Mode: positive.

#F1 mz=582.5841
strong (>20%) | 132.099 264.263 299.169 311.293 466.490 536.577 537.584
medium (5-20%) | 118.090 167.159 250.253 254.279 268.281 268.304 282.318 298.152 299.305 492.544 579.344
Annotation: Candidate ion formulas, none certain: C37H76NO3+ (28% of fragment height). tR 688 s.

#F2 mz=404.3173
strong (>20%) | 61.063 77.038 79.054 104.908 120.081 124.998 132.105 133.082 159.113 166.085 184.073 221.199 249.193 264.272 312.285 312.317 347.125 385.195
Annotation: Small ions: 159.113 C7H15N2O2+, 120.081 C8H10N+, 79.054 C6H7+. Commonly read as 120.081 (phenylalanine immonium), though other structures fit. tR 538 s.

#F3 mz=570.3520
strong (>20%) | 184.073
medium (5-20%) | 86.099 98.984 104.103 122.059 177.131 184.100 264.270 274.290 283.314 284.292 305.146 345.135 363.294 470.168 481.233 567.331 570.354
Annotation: A weak lead: LPC 22:5, C30H52NO7P, [M+H]+. A better scan would help confirm this. (p = 0.51). tR 402 s.
Assigned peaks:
- 98.984 = H4O4P+
- 264.270 = C18H34N+
- 345.135 = C15H24NO6P+•
- 570.354 = C30H53NO7P+ precursor

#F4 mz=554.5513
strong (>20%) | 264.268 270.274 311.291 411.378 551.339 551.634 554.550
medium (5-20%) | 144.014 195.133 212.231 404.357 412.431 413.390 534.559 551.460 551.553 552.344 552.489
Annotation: Tentative composition C35H72NO3+. A better scan would help confirm this. Much of the strong signal is not assigned to this ion. tR 577 s.

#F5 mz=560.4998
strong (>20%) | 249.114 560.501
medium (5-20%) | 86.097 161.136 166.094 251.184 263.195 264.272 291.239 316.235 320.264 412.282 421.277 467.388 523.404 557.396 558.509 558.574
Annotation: Tentative composition C34H67NNaO3+. Another ion of the same compound would help confirm this. tR 578 s.

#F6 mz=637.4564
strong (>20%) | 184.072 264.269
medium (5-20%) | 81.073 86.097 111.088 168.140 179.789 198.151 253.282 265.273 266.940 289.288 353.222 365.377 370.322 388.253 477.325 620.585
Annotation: A weak lead: PC 24:1, C32H62NO8P, [M+NH4]+. (p = 0.57). tR 539 s.
Assigned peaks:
- 86.097 = C5H12N+
- 264.269 = C18H34N+
- 289.288 = C21H37+
- 365.377 = C25H49O+

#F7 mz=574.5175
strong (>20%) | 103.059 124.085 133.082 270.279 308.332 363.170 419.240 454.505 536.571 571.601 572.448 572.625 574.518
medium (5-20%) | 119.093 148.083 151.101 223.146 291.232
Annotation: Ion formula C35H69NNaO3+; adduct and structure open. Another ion of the same compound would help confirm this. Much of the strong signal is not assigned to this ion. tR 658 s.

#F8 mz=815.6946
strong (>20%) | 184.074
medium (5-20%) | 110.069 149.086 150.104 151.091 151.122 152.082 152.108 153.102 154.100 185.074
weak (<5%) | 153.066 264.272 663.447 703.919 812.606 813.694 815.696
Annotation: Small ions: 152.108 C9H14NO+, 152.082 C7H10N3O+. tR 705 s.

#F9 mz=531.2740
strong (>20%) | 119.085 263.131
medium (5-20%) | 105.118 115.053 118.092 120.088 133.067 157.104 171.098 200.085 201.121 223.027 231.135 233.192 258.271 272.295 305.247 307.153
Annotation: Small ions: 119.085 C9H11+. tR 522 s.

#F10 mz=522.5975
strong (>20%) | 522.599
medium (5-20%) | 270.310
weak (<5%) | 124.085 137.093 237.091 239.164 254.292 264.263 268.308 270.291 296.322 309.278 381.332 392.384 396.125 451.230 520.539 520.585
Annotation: Tentative composition C36H76N+. tR 706 s.

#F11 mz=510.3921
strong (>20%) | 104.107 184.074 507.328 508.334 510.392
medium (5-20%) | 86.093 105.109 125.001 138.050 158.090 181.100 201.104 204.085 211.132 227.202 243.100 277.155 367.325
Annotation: Ion formula C26H57NO6P+; adduct and structure open. tR 457 s.

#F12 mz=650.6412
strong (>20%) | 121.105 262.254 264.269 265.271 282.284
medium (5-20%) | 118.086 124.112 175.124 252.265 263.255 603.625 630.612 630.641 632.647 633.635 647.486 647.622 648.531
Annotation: Tentative composition C42H84NO3+. A better scan would help confirm this. Much of the strong signal is not assigned to this ion. tR 611 s.

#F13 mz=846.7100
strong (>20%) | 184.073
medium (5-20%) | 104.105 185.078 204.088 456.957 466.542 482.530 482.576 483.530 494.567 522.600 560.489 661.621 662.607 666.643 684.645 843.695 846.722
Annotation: Tentative composition C48H98N2O7P+. The selected precursor is its M+1 isotope peak. (p = 0.68). tR 566 s.

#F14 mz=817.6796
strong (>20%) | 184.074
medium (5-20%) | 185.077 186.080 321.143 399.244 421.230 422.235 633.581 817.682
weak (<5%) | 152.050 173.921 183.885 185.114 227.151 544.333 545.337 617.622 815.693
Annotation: Tentative composition C46H94N2O7P+. Class: Glycerophospholipids. (p = 0.74). tR 423 s.
Assigned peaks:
- 152.050 = C11H6N+
- 617.622 = C42H81O2+
- 817.682 = C46H94N2O7P+ precursor

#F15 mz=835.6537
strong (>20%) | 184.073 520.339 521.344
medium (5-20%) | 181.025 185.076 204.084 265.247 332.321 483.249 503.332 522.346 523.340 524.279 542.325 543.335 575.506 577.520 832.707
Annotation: A weak lead: PS O-39:1, C45H88NO9P, [M+NH4]+. (p = 0.62). tR 390 s.
Assigned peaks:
- 483.249 = C20H40N2O9P+
- 520.339 = C26H51NO7P+
- 523.340 = C26H52O8P+
- 577.520 = C37H69O4+

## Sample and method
Organism listed for the study: Homo sapiens
Acquired on: maXis
Food sample: FF13
Material: fermented food
Data set: CF Sputum vs. Food
Tags: sputum
